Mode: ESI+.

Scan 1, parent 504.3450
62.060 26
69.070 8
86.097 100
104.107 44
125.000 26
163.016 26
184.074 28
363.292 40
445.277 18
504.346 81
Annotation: Tentative composition C26H51NO6P+. Likely class: Glycerophospholipids. Observed at 6.2 min.
Fragment ions: 62.060 = C2H8NO+; 69.070 = C5H9+; 86.097 = C5H12N+; 104.107 = C5H14NO+; 125.000 = C2H6O4P+; 163.016 = C5H8O4P+; 184.074 = C5H15NO4P+; 363.292 = C23H39O3+; 504.346 = precursor

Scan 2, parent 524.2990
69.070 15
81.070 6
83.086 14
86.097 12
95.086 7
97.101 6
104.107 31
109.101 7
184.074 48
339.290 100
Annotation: Ion C24H47NO9P+, likely [M+H]+ of C24H46NO9P; structure open. Likely class: Glycerophospholipids. A better scan would help confirm this. Observed at 6.1 min.
Fragment ions: 69.070 = C5H9+; 81.070 = C6H9+; 83.086 = C6H11+; 86.097 = C5H12N+; 95.086 = C7H11+; 97.101 = C7H13+; 104.107 = C5H14NO+; 109.101 = C8H13+; 184.074 = C5H15NO4P+; 339.290 = C21H39O3+

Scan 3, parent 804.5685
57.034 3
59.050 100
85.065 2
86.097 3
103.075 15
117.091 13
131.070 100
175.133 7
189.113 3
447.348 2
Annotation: Tentative composition C39H82NO15+. Observed at 6.1 min.
Ranked candidates for C39H78O15 [M+NH4]+: CC(O)COC(C)COC(C)COC(C)COC(C)COC(C)COC(C)COC(C)COC(C)COC(C)COC(C)COC(C)COC(C)C(=O)O (in silico) (11%); CC(O)COC(C)COC(C)COC(C)COC(C)COC(C)COC(C)COC(C)COC(C)COC(C)COC(C)COC(C)COCCC(=O)O (6%); none of these (83%)
Fragment ions: 59.050 = C3H7O+; 103.075 = C5H11O2+; 117.091 = C6H13O2+; 131.070 = C6H11O3+; 175.133 = C9H19O3+

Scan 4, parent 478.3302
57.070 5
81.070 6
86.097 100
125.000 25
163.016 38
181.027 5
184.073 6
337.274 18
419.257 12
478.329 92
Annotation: Likely the lipid LPC 16:0 (C24H50NO7P, [M+H-H2O]+). Observed at 6.1 min.
Fragment ions: 57.070 = C4H9+; 81.070 = C6H9+; 86.097 = C5H12N+; 125.000 = C2H6O4P+; 163.016 = C5H8O4P+; 181.027 = C5H10O5P+; 184.073 = C5H15NO4P+; 337.274 = C21H37O3+; 419.257 = C21H40O6P+ (loss of C3H9N); 478.329 = precursor

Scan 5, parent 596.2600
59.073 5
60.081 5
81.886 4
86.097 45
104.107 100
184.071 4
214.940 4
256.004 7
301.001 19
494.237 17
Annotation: By mass alone: 104.107 C5H14NO+, 86.097 C5H12N+, 60.081 C3H10N+. Observed at 6.2 min.

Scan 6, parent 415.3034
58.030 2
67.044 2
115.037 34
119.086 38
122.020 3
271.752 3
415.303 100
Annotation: By mass alone: 119.086 C9H11+. Observed at 6.3 min.

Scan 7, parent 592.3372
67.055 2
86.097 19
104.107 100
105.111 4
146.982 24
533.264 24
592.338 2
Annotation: A weak lead: LPC 22:5, C30H52NO7P, [M+Na]+. Observed at 6.1 min.
Fragment ions: 86.097 = C5H12N+; 104.107 = C5H14NO+; 146.982 = C2H5NaO4P+; 533.264 = C27H43NaO7P+ (loss of C3H9N); 592.338 = precursor

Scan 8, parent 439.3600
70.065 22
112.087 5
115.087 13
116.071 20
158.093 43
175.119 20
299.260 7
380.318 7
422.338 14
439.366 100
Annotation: By mass alone: 158.093 C6H12N3O2+, 116.071 C5H10NO2+, 115.087 C5H11N2O+, 112.087 C5H10N3+, 70.065 C4H8N+. Observed at 6.1 min.

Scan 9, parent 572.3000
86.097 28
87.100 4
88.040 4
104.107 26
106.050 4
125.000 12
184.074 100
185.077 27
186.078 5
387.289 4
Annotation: A weak lead: LPS 22:5, C28H46NO9P, [M+H]+. A better scan would help confirm this. Observed at 6.1 min.
Fragment ions: 86.097 = C5H12N+; 88.040 = C3H6NO2+; 104.107 = C5H14NO+; 125.000 = C2H6O4P+; 184.074 = C5H15NO4P+

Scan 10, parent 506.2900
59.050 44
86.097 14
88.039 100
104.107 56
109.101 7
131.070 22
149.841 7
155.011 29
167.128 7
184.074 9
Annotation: A weak lead: LPS O-18:3, C24H44NO8P, [M+H]+. Observed at 6.3 min.
Fragment ions: 59.050 = C3H7O+; 86.097 = C5H12N+; 88.039 = C3H6NO2+; 104.107 = C5H14NO+; 109.101 = C8H13+; 131.070 = C6H11O3+; 155.011 = C3H8O5P+; 184.074 = C5H15NO4P+

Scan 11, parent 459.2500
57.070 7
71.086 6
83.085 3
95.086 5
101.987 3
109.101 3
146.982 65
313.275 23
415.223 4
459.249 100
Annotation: Tentative composition C21H41NaO7P+. Likely class: Glycerophospholipids. Observed at 6.2 min.
Ranked candidates for C21H41O7P [M+Na]+: CCCCCCCCCCCCCCCC(=O)OCC(O)COP1(=O)OCCO1 (in silico) (12%); none of these (88%)
Fragment ions: 57.070 = C4H9+; 71.086 = C5H11+; 83.085 = C6H11+; 95.086 = C7H11+; 109.101 = C8H13+; 146.982 = C2H5NaO4P+; 313.275 = C19H37O3+; 459.249 = precursor

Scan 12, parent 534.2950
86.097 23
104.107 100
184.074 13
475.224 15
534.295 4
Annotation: Likely the lipid LPC 16:0 (C24H50NO7P, [M+K]+). Observed at 6.1 min.
Fragment ions: 86.097 = C5H12N+; 104.107 = C5H14NO+; 475.224 = C21H41KO7P+ (loss of C3H9N); 534.295 = precursor

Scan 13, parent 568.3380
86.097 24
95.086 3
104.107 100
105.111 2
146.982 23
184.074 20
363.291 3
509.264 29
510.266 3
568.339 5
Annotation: Tentative composition C28H52NNaO7P+. Likely class: Glycerophospholipids. Observed at 6.2 min.
Fragment ions: 86.097 = C5H12N+; 104.107 = C5H14NO+; 146.982 = C2H5NaO4P+; 509.264 = C25H43NaO7P+ (loss of C3H9N); 568.339 = precursor

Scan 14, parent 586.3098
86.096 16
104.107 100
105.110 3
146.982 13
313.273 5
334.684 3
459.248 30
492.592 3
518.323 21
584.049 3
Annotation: By mass alone: 104.107 C5H14NO+, 86.096 C5H12N+. Observed at 6.2 min.

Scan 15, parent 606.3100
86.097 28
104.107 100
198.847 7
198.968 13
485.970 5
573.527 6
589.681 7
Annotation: By mass alone: 104.107 C5H14NO+, 86.097 C5H12N+. Observed at 6.2 min.

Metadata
Source: Mus musculus
Mass spectrometer: Q Exactive
Study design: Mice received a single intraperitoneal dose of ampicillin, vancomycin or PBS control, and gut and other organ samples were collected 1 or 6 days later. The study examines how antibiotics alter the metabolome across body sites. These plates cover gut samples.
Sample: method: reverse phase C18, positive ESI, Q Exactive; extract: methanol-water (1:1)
Data set: ABX 3D Mouse Plates 1-16
Tags: 3DMouse
